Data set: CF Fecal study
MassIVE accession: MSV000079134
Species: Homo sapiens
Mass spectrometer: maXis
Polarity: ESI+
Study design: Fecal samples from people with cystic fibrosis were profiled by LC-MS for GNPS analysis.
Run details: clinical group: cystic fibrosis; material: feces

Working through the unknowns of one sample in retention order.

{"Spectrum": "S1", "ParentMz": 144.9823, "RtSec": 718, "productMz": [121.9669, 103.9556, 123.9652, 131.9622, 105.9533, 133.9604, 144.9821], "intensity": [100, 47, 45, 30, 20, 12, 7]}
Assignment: Reads as inorganic or metal-containing ion. (p = 0.80)

{"Spectrum": "S2", "ParentMz": 714.5611, "RtSec": 718, "productMz": [414.2988, 415.3020, 339.2685, 201.1635, 412.2834, 264.2678, 161.1330, 575.4991, 306.2775, 321.2585], "intensity": [100, 29, 25, 21, 21, 15, 15, 14, 12, 11], "label": ["C26H40NO3+", "", "C24H35O+", "C15H21+", "C26H38NO3+", "C18H34N+", "C12H17+", "C37H67O4+ (loss of C7H9NO2)", "C20H36NO+", "C24H33+"]}
Assignment: Likely formula C44H75NO6 ([M+H]+, ion C44H76NO6+). This scan alone may not settle the call. (p = 0.84)

{"Spectrum": "S3", "ParentMz": 319.3113, "RtSec": 721, "productMz": [319.3110, 123.0922, 149.1078, 135.0909, 304.2873, 136.0985, 122.0836, 124.0952, 109.0739, 110.0859], "intensity": [100, 20, 4, 3, 3, 3, 2, 1, 1, 1], "label": ["C21H39N2+ precursor", "C7H11N2+ (loss of C14H28)", "C9H13N2+ (loss of C12H26)", "C8H11N2+ (loss of C13H28)", "C20H36N2+•", "C8H12N2+•", "C7H10N2+•", "", "", ""]}
Assignment: [M]+ of C21H39N2; a weak lead is N,N-dimethyl-1-tetradecylpyridin-1-ium-4-amine, CCCCCCCCCCCCCC[n+]1ccc(N(C)C)cc1 or something close to it. This scan alone may not settle the call. (p = 0.68).
Possible structures for C21H39N2 [M]+ (probability): N,N-dimethyl-1-tetradecylpyridin-1-ium-4-amine, CCCCCCCCCCCCCC[n+]1ccc(N(C)C)cc1, p=0.68; other, p=0.32

{"Spectrum": "S4", "ParentMz": 394.3472, "RtSec": 725, "productMz": [394.3468, 134.0972, 323.2608, 135.1004, 322.2537, 324.2665, 355.2520, 252.1711, 313.2015, 106.0637], "intensity": [100, 23, 6, 3, 2, 2, 1, 1, 1, 1], "label": ["C28H44N+ precursor", "C9H12N+", "C23H33N+•", "", "C23H32N+ (loss of C5H12)", "", "", "", "", ""]}
Assignment: Tentatively DODPA, CC(C)(C)CC(C)(C)c1ccc(Nc2ccc(C(C)(C)CC(C)(C)C)cc2)cc1 (C28H43N, [M+H]+). (p = 0.70).
Possible structures for C28H43N [M+H]+ (probability): DODPA, CC(C)(C)CC(C)(C)c1ccc(Nc2ccc(C(C)(C)CC(C)(C)C)cc2)cc1, p=0.70; CCCCCC(C)(C)c1ccc(Nc2ccc(C(C)(C)CCCCC)cc2)cc1, p=0.12; CCC(C)(C)C(C)(C)c1ccc(Nc2ccc(C(C)(C)C(C)(C)CC)cc2)cc1, p=0.04; other, p=0.14

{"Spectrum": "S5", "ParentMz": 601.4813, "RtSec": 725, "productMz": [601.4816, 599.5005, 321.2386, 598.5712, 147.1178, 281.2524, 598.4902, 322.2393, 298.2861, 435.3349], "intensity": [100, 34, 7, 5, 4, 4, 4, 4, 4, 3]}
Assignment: Tentative composition C36H66NaO5+. This scan alone may not settle the call.

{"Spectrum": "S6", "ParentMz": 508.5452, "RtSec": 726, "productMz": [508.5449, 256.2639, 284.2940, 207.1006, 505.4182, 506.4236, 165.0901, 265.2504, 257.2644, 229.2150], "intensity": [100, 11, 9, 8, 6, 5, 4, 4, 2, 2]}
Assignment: Likely formula C34H69NO ([M+H]+, ion C34H70NO+).

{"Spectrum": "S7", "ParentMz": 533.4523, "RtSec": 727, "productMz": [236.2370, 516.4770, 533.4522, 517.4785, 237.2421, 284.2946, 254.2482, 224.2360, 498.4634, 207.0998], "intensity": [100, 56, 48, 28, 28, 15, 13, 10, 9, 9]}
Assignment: Tentative composition C32H62NaO4+. This ion alone may not settle the call. Much of the strong signal is not assigned to this ion.

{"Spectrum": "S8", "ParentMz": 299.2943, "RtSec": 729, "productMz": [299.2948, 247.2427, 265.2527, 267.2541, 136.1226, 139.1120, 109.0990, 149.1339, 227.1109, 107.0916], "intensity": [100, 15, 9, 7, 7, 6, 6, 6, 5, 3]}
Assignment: Likely formula C19H38O2 ([M+H]+, ion C19H39O2+).

{"Spectrum": "S9", "ParentMz": 466.4978, "RtSec": 730, "productMz": [466.4983, 270.2775, 242.2489, 228.2301, 214.2127, 256.2607, 121.1040], "intensity": [100, 10, 10, 5, 4, 4, 3], "label": ["C31H64NO+ precursor", "C17H36NO+ (loss of C14H28)", "C15H32NO+", "", "", "", ""]}
Assignment: [M+H]+ of C31H63NO; a weak lead is N-tetradecylheptadecanamide, CCCCCCCCCCCCCCCCC(=O)NCCCCCCCCCCCCCC or something close to it. (p = 0.51).
Possible structures for C31H63NO [M+H]+ (probability): N-tetradecylheptadecanamide, CCCCCCCCCCCCCCCCC(=O)NCCCCCCCCCCCCCC, p=0.27; CCCCCCCCCCCCCCCCCCNC(=O)CCCCCCCCCCCC (in silico), p=0.04; N-pentylhexacosanamide, CCCCCCCCCCCCCCCCCCCCCCCCCC(=O)NCCCCC, p=0.03; other, p=0.66

{"Spectrum": "S10", "ParentMz": 690.5649, "RtSec": 730, "productMz": [355.2630, 690.5643, 356.2644, 687.5209, 373.2726, 259.1700, 688.5250, 215.1449, 213.1640, 374.2790], "intensity": [100, 37, 36, 19, 15, 11, 10, 9, 9, 8], "label": ["C24H35O2+", "C42H76NO6+ precursor", "", "", "C24H37O3+", "C17H23O2+", "", "", "C16H21+", ""]}
Assignment: Likely CCCCCCCCC=CCCCCCCCC(=O)OC1CCC2(C)C(C1)CC(O)C1C2CC(O)C2(C)C(C(C)CCC(=O)O)CCC12 or a close isomer (C42H72O6, [M+NH4]+). Likely class: Steroids and steroid derivatives. (p = 0.76).
Possible structures for C42H72O6 [M+NH4]+ (probability): CCCCCCCCC=CCCCCCCCC(=O)OC1CCC2(C)C(C1)CC(O)C1C2CC(O)C2(C)C(C(C)CCC(=O)O)CCC12, p=0.21; other, p=0.79

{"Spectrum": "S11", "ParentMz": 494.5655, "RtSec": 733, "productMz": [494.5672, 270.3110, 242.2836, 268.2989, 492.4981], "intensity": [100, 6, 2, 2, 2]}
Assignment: [M]+ of C34H72N; a weak lead is Dihexadecyldimethylammonium, CCCCCCCCCCCCCCCC[N+](C)(C)CCCCCCCCCCCCCCCC or something close to it.

{"Spectrum": "S12", "ParentMz": 740.5629, "RtSec": 734, "productMz": [740.5629, 560.5070, 738.5571, 486.3388, 306.2789, 166.0975, 736.4694, 311.2610], "intensity": [100, 10, 10, 9, 8, 7, 6, 5], "label": ["", "C36H66NO3+ (loss of C6H12O6)", "", "C26H48NO7+", "C20H36NO+", "C10H14O2+•", "", "C22H33N+•"]}
Assignment: Likely formula C42H77NO9 ([M+H]+, ion C42H78NO9+). This scan alone may not settle the call. (p = 0.71)

{"Spectrum": "S13", "ParentMz": 718.5815, "RtSec": 735, "productMz": [556.5295, 557.5325, 538.5179, 284.2934, 266.2829, 539.5201, 285.2968, 414.2967, 272.2599, 415.2965], "intensity": [100, 55, 47, 37, 27, 19, 15, 11, 8, 8], "label": ["C34H70NO4+ (loss of C6H10O5)", "C38H69O2+ (loss of C2H11NO7)", "C34H68NO3+ (loss of C6H12O6)", "C18H38NO+", "C18H36N+", "", "", "", "C16H34NO2+", ""]}
Assignment: A weak lead: HexCer 34:0;O3, C40H79NO9, [M+H]+. (p = 0.56)

{"Spectrum": "S14", "ParentMz": 577.4802, "RtSec": 739, "productMz": [577.4811, 297.2781, 574.4859, 575.4947, 263.2374, 323.2570, 298.2806, 135.1158, 295.2262, 265.2505], "intensity": [100, 12, 11, 9, 7, 7, 6, 6, 6, 5], "label": ["C34H66NaO5+ precursor", "C19H37O2+", "", "", "C18H31O+", "", "", "C10H15+", "", ""]}
Assignment: Tentative composition C34H66NaO5+. This scan alone may not settle the call. (p = 0.72)

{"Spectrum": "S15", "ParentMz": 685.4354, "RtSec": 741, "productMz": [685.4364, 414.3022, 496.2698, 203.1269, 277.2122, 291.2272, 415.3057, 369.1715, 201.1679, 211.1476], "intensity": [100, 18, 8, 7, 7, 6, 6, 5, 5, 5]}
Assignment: Tentative composition C42H63NaO4P+. This ion alone may not settle the call.

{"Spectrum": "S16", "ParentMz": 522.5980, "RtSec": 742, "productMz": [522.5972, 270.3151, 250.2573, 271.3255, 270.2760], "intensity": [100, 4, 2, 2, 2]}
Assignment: Composition C36H76N+; not identified further.

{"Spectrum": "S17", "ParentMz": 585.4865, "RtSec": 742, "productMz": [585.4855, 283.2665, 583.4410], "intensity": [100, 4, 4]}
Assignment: Composition C36H66NaO4+; not identified further. This ion alone may not settle the call.

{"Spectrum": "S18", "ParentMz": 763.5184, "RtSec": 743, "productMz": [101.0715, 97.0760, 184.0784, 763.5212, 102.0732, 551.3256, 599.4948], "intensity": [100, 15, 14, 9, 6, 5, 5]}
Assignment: Small ions: 101.0715 C4H9N2O+, 97.0760 C5H9N2+. Formula: undetermined. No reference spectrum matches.

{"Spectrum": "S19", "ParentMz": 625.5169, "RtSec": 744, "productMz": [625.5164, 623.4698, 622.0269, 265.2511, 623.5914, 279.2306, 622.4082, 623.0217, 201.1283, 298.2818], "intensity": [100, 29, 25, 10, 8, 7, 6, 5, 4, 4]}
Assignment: Tentative composition C39H70NaO4+. This ion alone may not settle the call.

{"Spectrum": "S20", "ParentMz": 453.3345, "RtSec": 746, "productMz": [453.3345, 187.0368, 188.0393, 205.0453], "intensity": [100, 58, 4, 3], "label": ["C28H46NaO3+ precursor", "C9H8NaO3+", "", ""]}
Assignment: Tentative composition C28H46NaO3+. (p = 0.58).
Possible structures for C28H46O3 [M+Na]+ (probability): Cc1c(O)cc2c(c1C=O)OC(C)(CCCC(C)CCCC(C)CCCC(C)C)CC2, p=0.11; Cc1cc(O)c(C=O)c2c1OC(C)(CCCC(C)CCCC(C)CCCC(C)C)CC2, p=0.10; CC(=O)c1c(O)ccc2c1OC(C)(CCCC(C)CCCC(C)CCCC(C)C)CC2, p=0.06; CC(=O)c1cc2c(cc1O)OC(C)(CCCC(C)CCCC(C)CCCC(C)C)CC2, p=0.04; other, p=0.69

{"Spectrum": "S21", "ParentMz": 431.3526, "RtSec": 746, "productMz": [431.3515, 429.3716, 167.0697, 165.0911, 151.0740, 177.0905, 205.1227, 149.0954, 165.0538, 191.1074], "intensity": [100, 84, 83, 78, 32, 20, 20, 15, 15, 14], "label": ["C28H47O3+ precursor", "", "C9H11O3+", "C10H13O2+", "", "C11H13O2+", "C13H17O2+", "C10H13O+", "C9H9O3+", "C12H15O2+"]}
Assignment: Composition C28H47O3+; not identified further. This scan alone may not settle the call. (p = 0.95)

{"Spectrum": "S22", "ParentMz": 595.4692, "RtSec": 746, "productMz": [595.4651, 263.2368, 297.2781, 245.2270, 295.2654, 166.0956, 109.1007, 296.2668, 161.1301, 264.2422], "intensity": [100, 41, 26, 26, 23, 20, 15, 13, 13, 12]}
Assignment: Small ions: 109.1007 C8H13+. Formula: undetermined. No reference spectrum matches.

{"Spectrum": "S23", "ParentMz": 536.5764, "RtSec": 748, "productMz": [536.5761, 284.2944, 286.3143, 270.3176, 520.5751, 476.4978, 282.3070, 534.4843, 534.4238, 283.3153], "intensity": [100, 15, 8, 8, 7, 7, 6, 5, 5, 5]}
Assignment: Likely formula C36H73NO ([M+H]+, ion C36H74NO+).

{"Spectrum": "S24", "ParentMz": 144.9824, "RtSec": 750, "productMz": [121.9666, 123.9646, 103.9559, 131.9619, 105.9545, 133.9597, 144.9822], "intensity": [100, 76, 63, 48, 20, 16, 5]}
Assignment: Reads as inorganic or metal-containing ion. (p = 0.80)

{"Spectrum": "S25", "ParentMz": 619.5284, "RtSec": 750, "productMz": [619.5290, 297.2789, 298.2823, 305.2468, 265.2515, 247.2433, 307.2614, 617.5123, 266.2610, 149.1309], "intensity": [100, 88, 27, 23, 19, 18, 18, 16, 15, 13], "label": ["C37H72NaO5+ precursor", "C19H37O2+", "", "", "", "C18H31+", "", "", "", ""]}
Assignment: Likely formula C37H72O5 ([M+Na]+, ion C37H72NaO5+). Likely class: Fatty Acyls. This ion alone may not settle the call. (p = 0.83)

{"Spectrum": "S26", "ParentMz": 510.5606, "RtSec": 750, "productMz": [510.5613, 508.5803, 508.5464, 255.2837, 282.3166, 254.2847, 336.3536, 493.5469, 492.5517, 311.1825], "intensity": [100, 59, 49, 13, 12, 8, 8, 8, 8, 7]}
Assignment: Composition C34H72NO+; not identified further. This scan alone may not settle the call.

{"Spectrum": "S27", "ParentMz": 694.5410, "RtSec": 751, "productMz": [414.3023, 415.3039, 201.1639, 159.1182, 177.1298, 161.1314, 339.2679, 215.1794, 173.1324, 163.1495], "intensity": [100, 42, 20, 17, 14, 13, 12, 11, 10, 10], "label": ["C26H40NO3+", "", "C15H21+", "", "", "C12H17+", "C24H35O+", "C16H23+", "C13H17+", ""]}
Assignment: [M+H-H2O]+ of C44H73NO6; a weak lead is CCCCCC=CCC=CCCCCCCCC(=O)OC1CCC2(C)C(CCC3C2CC(O)C2(C)C(C(C)CCC(=O)NCC(=O)O)CCC32)C1 or something close to it. (p = 0.53).
Possible structures for C44H73NO6 [M+H-H2O]+ (probability): CCCCCC=CCC=CCCCCCCCC(=O)OC1CCC2(C)C(CCC3C2CC(O)C2(C)C(C(C)CCC(=O)NCC(=O)O)CCC32)C1, p=0.53; other, p=0.47

{"Spectrum": "S28", "ParentMz": 581.5162, "RtSec": 751, "productMz": [263.2376, 283.2632, 245.2273, 281.2477, 109.1018, 265.2527, 193.1568, 264.2416, 135.1156, 282.2503], "intensity": [100, 66, 50, 40, 23, 20, 20, 19, 19, 19], "label": ["C18H31O+", "C18H35O2+", "C18H29+", "C18H33O2+", "C8H13+", "C18H33O+", "", "", "", ""]}
Assignment: [M+H]+ of C36H68O5; a weak lead is 12-[(Z,12R)-12-hydroxyoctadec-9-enoyl]oxyoctadecanoic acid, CCCCCCC(O)CC=CCCCCCCCC(=O)OC(CCCCCC)CCCCCCCCCCC(=O)O or something close to it. Likely class: Fatty Acyls. (p = 0.51).
Possible structures for C36H68O5 [M+H]+ (probability): 12-[(Z,12R)-12-hydroxyoctadec-9-enoyl]oxyoctadecanoic acid, CCCCCCC(O)CC=CCCCCCCCC(=O)OC(CCCCCC)CCCCCCCCCCC(=O)O, p=0.24; other, p=0.76

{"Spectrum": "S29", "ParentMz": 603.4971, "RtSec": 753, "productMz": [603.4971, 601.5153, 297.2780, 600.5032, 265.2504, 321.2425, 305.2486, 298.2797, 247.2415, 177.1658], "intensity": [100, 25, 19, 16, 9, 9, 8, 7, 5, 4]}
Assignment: Composition C36H68NaO5+; not identified further. This ion alone may not settle the call.

{"Spectrum": "S30", "ParentMz": 599.5020, "RtSec": 753, "productMz": [297.2801, 599.5015, 283.2639, 265.2533, 298.2825, 247.2422, 284.2666, 149.1328, 135.1179, 191.1795], "intensity": [100, 69, 48, 35, 28, 23, 13, 9, 9, 7], "label": ["C19H37O2+", "C37H68NaO4+ precursor", "C18H35O2+", "C18H33O+", "", "C18H31+", "", "C11H17+", "C10H15+", "C14H23+"]}
Assignment: Likely formula C37H68O4 ([M+Na]+, ion C37H68NaO4+). This scan alone may not settle the call. (p = 0.89).
Possible structures for C37H68O4 [M+Na]+ (probability): CCCCCC=CCC=CCCCCCCCC(=O)OC(C)COC(=O)CCCCCCCCCCCCCCC, p=0.11; [(Z)-octadec-9-enoyl]oxymethyl (Z)-octadec-9-enoate, CCCCCCCCC=CCCCCCCCC(=O)OCOC(=O)CCCCCCCC=CCCCCCCCC, p=0.03; 3-hexadecanoyloxypropyl (9Z,12Z)-octadeca-9,12-dienoate, CCCCCC=CCC=CCCCCCCCC(=O)OCCCOC(=O)CCCCCCCCCCCCCCC, p=0.03; other, p=0.83
